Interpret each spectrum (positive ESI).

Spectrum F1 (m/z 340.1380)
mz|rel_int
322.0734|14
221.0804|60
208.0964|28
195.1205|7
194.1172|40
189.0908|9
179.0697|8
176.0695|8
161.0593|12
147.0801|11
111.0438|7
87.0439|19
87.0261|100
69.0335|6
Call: C16H22NO7+; most likely C16H21NO7 as [M+H]+. No structure assigned. A better scan would help confirm this. Retention time: 237 s.
Fragment ions: 69.0335 C4H5O+; 87.0439 C4H7O2+; 111.0438 C6H7O2+; 147.0801 C10H11O+ loss of C6H11NO6; 161.0593 C10H9O2+ loss of C6H13NO5; 176.0695 C10H10NO2+ loss of C6H12O5; 179.0697 C10H11O3+ loss of C6H11NO4; 189.0908 C12H13O2+ loss of C4H9NO5; 194.1172 C11H16NO2+ loss of C5H6O5; 208.0964 C11H14NO3+ loss of C5H8O4; 221.0804 C12H13O4+ loss of C4H9NO3

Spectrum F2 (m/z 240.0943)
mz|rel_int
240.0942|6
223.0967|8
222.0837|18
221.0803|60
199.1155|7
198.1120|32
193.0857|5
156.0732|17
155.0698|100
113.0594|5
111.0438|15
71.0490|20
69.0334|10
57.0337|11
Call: C12H15O5+; most likely C12H14O5 as [M+H]+. No structure assigned. What was isolated is the M+1 isotope of that ion. Retention time: 238 s.

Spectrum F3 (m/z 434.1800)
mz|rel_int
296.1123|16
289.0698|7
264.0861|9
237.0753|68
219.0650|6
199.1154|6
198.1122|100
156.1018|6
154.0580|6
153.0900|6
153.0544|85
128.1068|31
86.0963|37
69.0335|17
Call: Tentative composition C22H28NO8+. Retention time: 238 s.
Fragment ions: 69.0335 C4H5O+; 86.0963 C5H12N+; 128.1068 C7H14NO+; 153.0544 C8H9O3+; 153.0900 C9H13O2+; 156.1018 C8H14NO2+; 198.1122 C10H16NO3+; 219.0650 C12H11O4+; 237.0753 C12H13O5+ loss of C10H15NO3; 264.0861 C13H14NO5+ loss of C9H14O3; 289.0698 C15H13O6+ loss of C7H15NO2; 296.1123 C14H18NO6+ loss of C8H10O2

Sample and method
Source: Alternaria
MS platform: Q Exactive
Method: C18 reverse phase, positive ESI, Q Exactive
Time: 3 weeks
Extract: ethyl acetate
Material: fungal culture extract
Project: Chemical and Genetic Fungal Diversity
MassIVE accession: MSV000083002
